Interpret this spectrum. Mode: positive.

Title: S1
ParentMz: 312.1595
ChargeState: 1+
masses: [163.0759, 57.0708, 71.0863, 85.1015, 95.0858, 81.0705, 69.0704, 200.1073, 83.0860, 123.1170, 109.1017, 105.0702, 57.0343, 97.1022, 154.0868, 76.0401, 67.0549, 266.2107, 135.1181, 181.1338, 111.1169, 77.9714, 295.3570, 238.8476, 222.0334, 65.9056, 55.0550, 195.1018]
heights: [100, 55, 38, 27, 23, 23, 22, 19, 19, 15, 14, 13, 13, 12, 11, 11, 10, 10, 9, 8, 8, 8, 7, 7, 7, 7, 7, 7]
ion: ["C10H11O2+ (C9H11NO lost)", "C4H9+", "C5H11+", "C6H13+", "C7H11+", "C6H9+", "C5H9+", "C13H14NO+ (C6H8O2 lost)", "C6H11+", "C9H15+ (C10H7NO3 lost)", "C8H13+", "C8H9+", "C3H5O+", "C7H13+", "C8H12NO2+ (C11H10O lost)", "C2H6NO2+", "C5H7+", null, "C10H15+ (C9H7NO3 lost)", null, "C8H15+", null, null, null, null, null, "C4H7+", "C11H15O3+ (C8H7N lost)"]
Result: Tentative composition C19H22NO3+. Estimated probability 0.69. Elutes at 810 s.

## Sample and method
Source given for the study: cereal vinegar sediment (food)
MS platform: Q Exactive HF-X
Extract: 80% methanol
Method: positive mode, HSS T3, Q Exactive HF-X
Material: cereal vinegar sediment
Title: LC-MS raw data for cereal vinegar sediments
